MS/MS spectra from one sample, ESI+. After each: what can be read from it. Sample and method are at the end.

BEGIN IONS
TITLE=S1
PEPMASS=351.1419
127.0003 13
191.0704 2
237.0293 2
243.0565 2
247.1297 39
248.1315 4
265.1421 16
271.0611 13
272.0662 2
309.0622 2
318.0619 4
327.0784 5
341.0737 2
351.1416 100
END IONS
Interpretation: Likely formula C16H24O7 ([M+Na]+, ion C16H24NaO7+). Confidence 0.82. Elutes at 2.7 min.
Assigned peaks: 247.1297: C13H20NaO3+ loss of C3H4O4 | 191.0704: C11H11O3+ loss of C5H13NaO4 | 127.0003: C3H4NaO4+

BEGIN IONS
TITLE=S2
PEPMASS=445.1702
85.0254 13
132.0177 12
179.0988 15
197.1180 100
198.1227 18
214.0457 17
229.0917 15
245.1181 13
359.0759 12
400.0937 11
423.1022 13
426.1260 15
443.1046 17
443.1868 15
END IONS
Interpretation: Best ion formula, uncertain: C20H29O11+. This scan alone may not settle the call. Elutes at 2.3 min.

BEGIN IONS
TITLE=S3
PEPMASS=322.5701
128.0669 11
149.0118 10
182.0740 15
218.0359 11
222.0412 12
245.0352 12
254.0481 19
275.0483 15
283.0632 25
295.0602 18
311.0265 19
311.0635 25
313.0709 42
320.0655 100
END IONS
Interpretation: No confident formula. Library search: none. Elutes at 2.3 min.

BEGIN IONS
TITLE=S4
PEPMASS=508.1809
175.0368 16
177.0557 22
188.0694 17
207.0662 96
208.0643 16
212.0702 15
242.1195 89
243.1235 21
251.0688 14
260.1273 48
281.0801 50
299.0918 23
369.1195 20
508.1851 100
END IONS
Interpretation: Best ion formula, uncertain: C24H30NO11+. Confidence 0.55. Elutes at 2.1 min.
Assigned peaks: 508.1851: precursor | 369.1195: C17H21O9+ loss of C7H9NO2 | 299.0918: C17H15O5+ | 281.0801: C17H13O4+ | 260.1273: C15H18NO3+ | 251.0688: C16H11O3+ | 242.1195: C15H16NO2+ | 212.0702: C13H10NO2+ | 207.0662: C11H11O4+ | 188.0694: C11H10NO2+ | 177.0557: C10H9O3+

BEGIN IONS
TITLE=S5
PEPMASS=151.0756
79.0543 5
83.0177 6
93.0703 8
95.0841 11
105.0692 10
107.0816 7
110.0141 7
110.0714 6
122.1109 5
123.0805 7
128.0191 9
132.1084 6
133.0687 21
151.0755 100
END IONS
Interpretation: Likely formula C9H10O2 ([M+H]+, ion C9H11O2+). Elutes at 2.7 min.

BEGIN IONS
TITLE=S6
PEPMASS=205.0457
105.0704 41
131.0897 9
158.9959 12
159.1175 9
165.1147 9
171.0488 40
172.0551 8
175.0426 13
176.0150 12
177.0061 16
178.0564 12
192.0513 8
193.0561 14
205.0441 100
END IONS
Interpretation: Fragments with one fitting formula: 105.0704 C8H9+. No confident formula. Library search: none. Elutes at 2.6 min.

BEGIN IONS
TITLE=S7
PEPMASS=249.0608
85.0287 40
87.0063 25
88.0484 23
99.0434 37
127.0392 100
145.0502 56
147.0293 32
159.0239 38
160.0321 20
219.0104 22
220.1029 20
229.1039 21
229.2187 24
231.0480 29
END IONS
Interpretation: Best ion formula, uncertain: C9H13O8+. Confidence 0.84. Elutes at 2.5 min.
Assigned peaks: 231.0480: C9H11O7+ loss of H2O | 147.0293: C5H7O5+ loss of C4H6O3 | 145.0502: C6H9O4+ loss of C3H4O4 | 127.0392: C6H7O3+ loss of C3H6O5 | 99.0434: C5H7O2+ loss of C4H6O6 | 87.0063: C3H3O3+ loss of C6H10O5 | 85.0287: C4H5O2+ loss of C5H8O6

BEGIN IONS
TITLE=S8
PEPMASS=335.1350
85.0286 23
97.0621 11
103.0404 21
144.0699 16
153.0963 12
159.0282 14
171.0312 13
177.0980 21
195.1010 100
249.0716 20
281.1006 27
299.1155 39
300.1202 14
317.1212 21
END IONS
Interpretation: Best ion formula, uncertain: C14H23O9+. Another ion of the same compound would help confirm this. Confidence 0.84. Elutes at 2.1 min.
Assigned peaks: 317.1212: C14H21O8+ loss of H2O | 281.1006: C14H17O6+ loss of 3 H2O | 195.1010: C11H15O3+ loss of C3H8O6 | 159.0282: C6H7O5+ loss of C8H16O4 | 103.0404: C4H7O3+ | 85.0286: C4H5O2+

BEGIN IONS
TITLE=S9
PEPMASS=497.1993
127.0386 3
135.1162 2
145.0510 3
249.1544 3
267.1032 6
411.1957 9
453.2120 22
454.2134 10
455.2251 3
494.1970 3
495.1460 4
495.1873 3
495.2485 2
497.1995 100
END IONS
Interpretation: Likely formula C22H34O11 ([M+Na]+, ion C22H34NaO11+). Another ion of the same compound would help confirm this. Confidence 0.82. Elutes at 2.7 min.
Assigned peaks: 497.1995: precursor | 453.2120: C21H34NaO9+ loss of CO2 | 411.1957: C19H32NaO8+ loss of C3H2O3 | 267.1032: C17H15O3+ | 135.1162: C10H15+ | 127.0386: C6H7O3+

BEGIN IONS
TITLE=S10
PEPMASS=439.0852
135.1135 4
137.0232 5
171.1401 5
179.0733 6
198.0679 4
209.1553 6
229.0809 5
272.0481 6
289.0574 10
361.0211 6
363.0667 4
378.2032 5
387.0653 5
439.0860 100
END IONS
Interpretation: Best ion formula, uncertain: C17H20NaO12+. This scan alone may not settle the call. Elutes at 2.4 min.

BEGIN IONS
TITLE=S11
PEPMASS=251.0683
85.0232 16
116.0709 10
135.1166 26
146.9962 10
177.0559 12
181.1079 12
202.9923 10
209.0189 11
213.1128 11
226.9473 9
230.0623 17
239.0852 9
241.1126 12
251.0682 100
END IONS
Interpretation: Best ion formula, uncertain: C14H12NaO3+. Another ion of the same compound would help confirm this. Elutes at 2.5 min.

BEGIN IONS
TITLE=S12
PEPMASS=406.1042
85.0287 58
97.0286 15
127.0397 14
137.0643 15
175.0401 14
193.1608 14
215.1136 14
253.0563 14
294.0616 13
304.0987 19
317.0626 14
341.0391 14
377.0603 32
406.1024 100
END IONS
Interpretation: Fragments with one fitting formula: 85.0287 C4H5O2+. No confident formula. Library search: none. Elutes at 2.2 min.

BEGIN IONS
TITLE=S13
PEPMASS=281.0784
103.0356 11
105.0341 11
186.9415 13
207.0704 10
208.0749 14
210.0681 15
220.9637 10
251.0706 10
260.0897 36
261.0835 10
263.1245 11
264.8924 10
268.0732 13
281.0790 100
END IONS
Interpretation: Composition C15H14NaO4+; not identified further. Another ion of the same compound would help confirm this. Elutes at 2.1 min.

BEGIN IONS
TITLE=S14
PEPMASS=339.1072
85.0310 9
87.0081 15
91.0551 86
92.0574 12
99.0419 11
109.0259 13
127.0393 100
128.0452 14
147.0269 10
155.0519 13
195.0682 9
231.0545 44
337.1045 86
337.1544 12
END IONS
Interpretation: Best ion formula, uncertain: C16H19O8+. This scan alone may not settle the call. Elutes at 2.2 min.

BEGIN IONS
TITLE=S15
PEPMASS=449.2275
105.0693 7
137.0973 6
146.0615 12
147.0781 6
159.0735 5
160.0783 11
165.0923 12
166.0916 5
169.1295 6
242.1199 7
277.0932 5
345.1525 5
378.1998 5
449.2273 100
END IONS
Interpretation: Fragments with one fitting formula: 137.0973 C9H13O+. No confident formula. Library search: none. Elutes at 2.3 min.

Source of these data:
Organism: Citrus sinensis
Acquired on: maXis 4G
Preparation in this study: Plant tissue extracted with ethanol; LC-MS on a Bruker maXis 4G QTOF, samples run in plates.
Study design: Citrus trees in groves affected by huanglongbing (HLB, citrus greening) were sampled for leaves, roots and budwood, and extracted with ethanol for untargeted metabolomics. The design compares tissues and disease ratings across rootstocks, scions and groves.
Genotype: rootstock: Sour Orange
Health: Survivor
Material: Leaf
Strain: Parson Brown
Hlb disease rating: 2
Dataset: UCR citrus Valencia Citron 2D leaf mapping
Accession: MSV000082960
